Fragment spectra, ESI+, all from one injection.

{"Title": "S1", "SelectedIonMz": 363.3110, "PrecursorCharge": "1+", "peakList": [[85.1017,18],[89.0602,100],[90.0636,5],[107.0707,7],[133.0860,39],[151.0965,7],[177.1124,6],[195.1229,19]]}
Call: [M+H]+ of C20H42O5; a weak lead is 3,6,9,12-Tetraoxatetracosan-1-ol, CCCCCCCCCCCCOCCOCCOCCOCCO or something close to it. (p = 0.58). Eluted at 5.6 min.
Candidates for C20H42O5 [M+H]+, with the chance of each: 3,6,9,12-Tetraoxatetracosan-1-ol, CCCCCCCCCCCCOCCOCCOCCOCCO, p=0.30; 2-[2-[2-[2-(3-methylundecoxy)ethoxy]ethoxy]ethoxy]ethanol, CCCCCCCCC(C)CCOCCOCCOCCOCCO, p=0.03; none of these, p=0.67
Peak assignments: 85.1017 = C6H13+; 107.0707 = C4H11O3+; 151.0965 = C6H15O4+; 195.1229 = C8H19O5+ (loss of C12H24)

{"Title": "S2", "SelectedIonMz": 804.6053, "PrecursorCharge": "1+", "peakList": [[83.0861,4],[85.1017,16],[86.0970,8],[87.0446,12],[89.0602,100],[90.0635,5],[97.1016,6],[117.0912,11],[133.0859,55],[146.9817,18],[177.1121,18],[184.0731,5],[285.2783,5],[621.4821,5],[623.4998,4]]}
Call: Ion C40H86NO14+, likely [M+NH4]+ of C40H82O14; structure open. A better scan would help confirm this. (p = 0.86). Eluted at 5.7 min.
Candidates for C40H82O14 [M+NH4]+, with the chance of each: CCCCCCCCCCCCCCOCCOCCOCCOCCOCCOCCOCCOCCOCCOCCOCCOCCOCCO, p=0.40; none of these, p=0.60
Peak assignments: 83.0861 = C6H11+; 85.1017 = C6H13+; 87.0446 = C4H7O2+; 89.0602 = C4H9O2+; 97.1016 = C7H13+; 117.0912 = C6H13O2+; 133.0859 = C6H13O3+; 177.1121 = C8H17O4+; 285.2783 = C18H37O2+

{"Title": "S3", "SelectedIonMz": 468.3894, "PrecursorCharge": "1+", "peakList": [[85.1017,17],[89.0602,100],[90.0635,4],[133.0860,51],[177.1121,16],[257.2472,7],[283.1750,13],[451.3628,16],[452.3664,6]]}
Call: Ion C24H54NO7+, likely [M+NH4]+ of C24H50O7; structure open. (p = 0.81). Eluted at 5.6 min.
Candidates for C24H50O7 [M+NH4]+, with the chance of each: Hexaethylene glycol monododecyl ether, CCCCCCCCCCCCOCCOCCOCCOCCOCCOCCO, p=0.38; CCCCCCCCCCC(C)OCCOCCOCCOCCOCCOCCO (in silico), p=0.05; none of these, p=0.57
Peak assignments: 85.1017 = C6H13+; 257.2472 = C16H33O2+; 283.1750 = C12H27O7+ (loss of C12H27N); 451.3628 = C24H51O7+ (loss of NH3)

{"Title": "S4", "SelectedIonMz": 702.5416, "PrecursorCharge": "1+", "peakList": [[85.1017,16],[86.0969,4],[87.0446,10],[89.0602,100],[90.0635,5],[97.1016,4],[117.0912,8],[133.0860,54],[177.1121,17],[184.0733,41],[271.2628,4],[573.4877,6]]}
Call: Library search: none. Formula: undetermined. Fragments with one fitting formula: 133.0860 C6H13O3+, 117.0912 C6H13O2+, 89.0602 C4H9O2+, 87.0446 C4H7O2+, 85.1017 C6H13+. Eluted at 5.6 min.

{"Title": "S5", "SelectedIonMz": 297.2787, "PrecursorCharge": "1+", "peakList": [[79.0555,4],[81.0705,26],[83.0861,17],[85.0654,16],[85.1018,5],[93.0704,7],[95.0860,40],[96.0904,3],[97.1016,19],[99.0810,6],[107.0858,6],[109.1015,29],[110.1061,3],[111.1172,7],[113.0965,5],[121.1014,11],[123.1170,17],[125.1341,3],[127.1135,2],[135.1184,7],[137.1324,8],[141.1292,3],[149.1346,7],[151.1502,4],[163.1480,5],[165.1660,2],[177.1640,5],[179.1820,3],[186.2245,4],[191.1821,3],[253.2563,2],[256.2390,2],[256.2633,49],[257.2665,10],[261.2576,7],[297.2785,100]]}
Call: Ion C19H37O2+, likely [M+H]+ of C19H36O2; structure open. (p = 0.83). Eluted at 5.7 min.
Peak assignments: 81.0705 = C6H9+; 83.0861 = C6H11+; 85.0654 = C5H9O+; 85.1018 = C6H13+; 93.0704 = C7H9+; 95.0860 = C7H11+; 97.1016 = C7H13+; 99.0810 = C6H11O+ (loss of C13H26O); 107.0858 = C8H11+ (loss of C11H26O2); 109.1015 = C8H13+ (loss of C11H24O2); 111.1172 = C8H15+ (loss of C11H22O2); 113.0965 = C7H13O+ (loss of C12H24O); 121.1014 = C9H13+ (loss of C10H24O2); 123.1170 = C9H15+ (loss of C10H22O2); 137.1324 = C10H17+ (loss of C9H20O2); 163.1480 = C12H19+ (loss of C7H18O2); 261.2576 = C19H33+ (loss of 2 H2O); 297.2785 = precursor

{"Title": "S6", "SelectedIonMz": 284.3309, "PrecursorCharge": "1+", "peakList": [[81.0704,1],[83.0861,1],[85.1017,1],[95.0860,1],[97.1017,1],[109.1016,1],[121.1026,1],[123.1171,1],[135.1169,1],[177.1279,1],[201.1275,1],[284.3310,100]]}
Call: The ion is C19H42N+. Eluted at 5.7 min.

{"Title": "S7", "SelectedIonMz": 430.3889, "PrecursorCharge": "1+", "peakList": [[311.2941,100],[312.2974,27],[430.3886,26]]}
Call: [M]+ of C25H52NO4; a weak lead is bis(2-hydroxyethyl)-methyl-(2-octadecanoyloxyethyl)azanium, CCCCCCCCCCCCCCCCCC(=O)OCC[N+](C)(CCO)CCO or something close to it. (p = 0.62). Eluted at 5.6 min.
Candidates, with the chance of each: bis(2-hydroxyethyl)-methyl-(2-octadecanoyloxyethyl)azanium, CCCCCCCCCCCCCCCCCC(=O)OCC[N+](C)(CCO)CCO as [M]+, p=0.62; 2-(2-prop-2-enoxyethoxy)ethyl octadecanoate, C=CCOCCOCCOC(=O)CCCCCCCCCCCCCCCCC as [M+NH4]+, p=0.04; 2-[2-[2-(methylamino)ethoxy]ethoxy]ethyl octadecanoate, CCCCCCCCCCCCCCCCCC(=O)OCCOCCOCCNC as [M+H]+, p=0.03; none of these, p=0.31
Peak assignments: 311.2941 = C20H39O2+ (loss of C5H13NO2); 430.3886 = precursor

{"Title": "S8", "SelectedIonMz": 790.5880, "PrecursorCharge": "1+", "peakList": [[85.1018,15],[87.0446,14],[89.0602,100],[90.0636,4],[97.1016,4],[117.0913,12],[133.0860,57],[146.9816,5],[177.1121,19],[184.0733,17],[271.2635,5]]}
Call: Ion C39H84NO14+, likely [M+NH4]+ of C39H80O14; structure open. (p = 0.88). Eluted at 5.6 min.
Candidates for C39H80O14 [M+NH4]+, with the chance of each: CCCCCCCCCCCCCOCCOCCOCCOCCOCCOCCOCCOCCOCCOCCOCCOCCOCCO, p=0.37; CC(C)CCCCCCCCCCOCCOCCOCCOCCOCCOCCOCCOCCOCCOCCOCCOCCOCCO, p=0.06; none of these, p=0.57
Peak assignments: 85.1018 = C6H13+; 87.0446 = C4H7O2+; 89.0602 = C4H9O2+; 97.1016 = C7H13+; 117.0913 = C6H13O2+; 133.0860 = C6H13O3+; 177.1121 = C8H17O4+; 184.0733 = C9H12O4+•; 271.2635 = C17H35O2+

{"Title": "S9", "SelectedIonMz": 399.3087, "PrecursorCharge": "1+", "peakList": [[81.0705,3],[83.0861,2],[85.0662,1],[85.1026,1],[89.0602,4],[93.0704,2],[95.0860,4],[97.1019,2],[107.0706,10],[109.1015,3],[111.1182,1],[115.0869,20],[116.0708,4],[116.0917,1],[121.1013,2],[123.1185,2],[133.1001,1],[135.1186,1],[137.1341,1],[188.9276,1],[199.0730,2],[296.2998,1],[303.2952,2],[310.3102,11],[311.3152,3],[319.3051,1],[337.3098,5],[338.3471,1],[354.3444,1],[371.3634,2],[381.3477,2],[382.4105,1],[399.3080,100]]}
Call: The ion is C21H44NaO5+. This ion alone may not settle the call. Eluted at 5.7 min.

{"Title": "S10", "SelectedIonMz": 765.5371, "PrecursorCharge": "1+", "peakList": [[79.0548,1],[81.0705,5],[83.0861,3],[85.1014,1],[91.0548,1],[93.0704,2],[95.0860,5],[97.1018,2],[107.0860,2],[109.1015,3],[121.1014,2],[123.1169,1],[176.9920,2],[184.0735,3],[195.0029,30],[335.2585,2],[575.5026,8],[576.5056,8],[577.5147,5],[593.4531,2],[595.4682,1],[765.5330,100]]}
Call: Tentative composition C38H78NaO13+. This ion alone may not settle the call. Eluted at 5.7 min.

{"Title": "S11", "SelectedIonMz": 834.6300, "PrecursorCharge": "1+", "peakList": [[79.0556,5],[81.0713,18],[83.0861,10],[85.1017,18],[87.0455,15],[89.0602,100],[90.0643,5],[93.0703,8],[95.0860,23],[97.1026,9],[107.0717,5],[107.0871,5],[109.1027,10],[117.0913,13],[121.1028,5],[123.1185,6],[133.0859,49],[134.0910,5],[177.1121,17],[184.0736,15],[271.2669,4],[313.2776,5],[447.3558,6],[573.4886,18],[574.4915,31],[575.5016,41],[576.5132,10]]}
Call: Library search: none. Formula: undetermined. Fragments with one fitting formula: 133.0859 C6H13O3+, 117.0913 C6H13O2+, 95.0860 C7H11+, 93.0703 C7H9+, 89.0602 C4H9O2+, 85.1017 C6H13+, 83.0861 C6H11+. Eluted at 5.6 min.

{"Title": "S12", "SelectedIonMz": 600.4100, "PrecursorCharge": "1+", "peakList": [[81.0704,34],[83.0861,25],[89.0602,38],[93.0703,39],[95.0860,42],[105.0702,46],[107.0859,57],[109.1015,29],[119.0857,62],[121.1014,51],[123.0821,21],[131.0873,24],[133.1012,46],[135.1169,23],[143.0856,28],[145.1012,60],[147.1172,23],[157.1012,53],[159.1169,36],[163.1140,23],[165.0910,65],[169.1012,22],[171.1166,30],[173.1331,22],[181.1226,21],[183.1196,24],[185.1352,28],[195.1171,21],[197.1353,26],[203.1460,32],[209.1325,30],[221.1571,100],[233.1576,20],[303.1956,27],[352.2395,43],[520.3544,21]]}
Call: Tentative composition C40H55O4+. The selected precursor is its M+1 isotope peak. (p = 0.61). Eluted at 5.7 min.

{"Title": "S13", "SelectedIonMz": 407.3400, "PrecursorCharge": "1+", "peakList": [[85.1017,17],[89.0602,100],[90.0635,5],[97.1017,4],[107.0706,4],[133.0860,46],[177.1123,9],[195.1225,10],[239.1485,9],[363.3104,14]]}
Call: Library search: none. Formula: undetermined. Fragments with one fitting formula: 133.0860 C6H13O3+, 89.0602 C4H9O2+, 85.1017 C6H13+. Eluted at 5.6 min.

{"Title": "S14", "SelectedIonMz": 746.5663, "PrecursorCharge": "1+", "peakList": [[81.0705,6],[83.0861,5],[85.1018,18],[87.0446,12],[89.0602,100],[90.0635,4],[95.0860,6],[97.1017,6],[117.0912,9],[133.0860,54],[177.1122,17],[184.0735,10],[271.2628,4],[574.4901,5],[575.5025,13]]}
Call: [M+NH4]+ of C37H76O13; a weak lead is CCCCCCCCCCCCCOCCOCCOCCOCCOCCOCCOCCOCCOCCOCCOCCOCCO or something close to it. (p = 0.50). Eluted at 5.6 min.
Candidates for C37H76O13 [M+NH4]+, with the chance of each: CCCCCCCCCCCCCOCCOCCOCCOCCOCCOCCOCCOCCOCCOCCOCCOCCO, p=0.37; CC(C)CCCCCCCCCCOCCOCCOCCOCCOCCOCCOCCOCCOCCOCCOCCOCCO, p=0.04; none of these, p=0.59
Peak assignments: 81.0705 = C6H9+; 83.0861 = C6H11+; 85.1018 = C6H13+; 87.0446 = C4H7O2+; 89.0602 = C4H9O2+; 95.0860 = C7H11+; 97.1017 = C7H13+; 117.0912 = C6H13O2+; 133.0860 = C6H13O3+; 177.1122 = C8H17O4+; 271.2628 = C17H35O2+

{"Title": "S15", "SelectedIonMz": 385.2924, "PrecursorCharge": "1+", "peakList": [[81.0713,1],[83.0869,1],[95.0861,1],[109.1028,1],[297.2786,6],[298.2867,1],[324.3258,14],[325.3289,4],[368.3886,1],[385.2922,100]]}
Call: The ion is C20H42NaO5+. This ion alone may not settle the call. Eluted at 5.6 min.

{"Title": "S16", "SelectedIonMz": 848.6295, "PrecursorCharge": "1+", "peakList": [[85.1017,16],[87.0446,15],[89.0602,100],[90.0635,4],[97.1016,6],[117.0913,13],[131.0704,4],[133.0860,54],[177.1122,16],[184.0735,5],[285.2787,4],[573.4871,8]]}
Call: Ion C42H90NO15+, likely [M+NH4]+ of C42H86O15; structure open. (p = 0.78). Eluted at 5.7 min.
Candidates for C42H86O15 [M+NH4]+, with the chance of each: CCCCCCCCCCCCCCOCCOCCOCCOCCOCCOCCOCCOCCOCCOCCOCCOCCOCCOCCO, p=0.47; none of these, p=0.53
Peak assignments: 85.1017 = C6H13+; 87.0446 = C4H7O2+; 89.0602 = C4H9O2+; 97.1016 = C7H13+; 117.0913 = C6H13O2+; 131.0704 = C6H11O3+; 133.0860 = C6H13O3+; 177.1122 = C8H17O4+; 285.2787 = C18H37O2+

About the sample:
Organism: Zea mays
Instrument: Q-Exactive
This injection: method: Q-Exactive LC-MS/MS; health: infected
Project: 3D-Maize I
Tags: Maize, Metabolomics, LC-MS/MS
Accession: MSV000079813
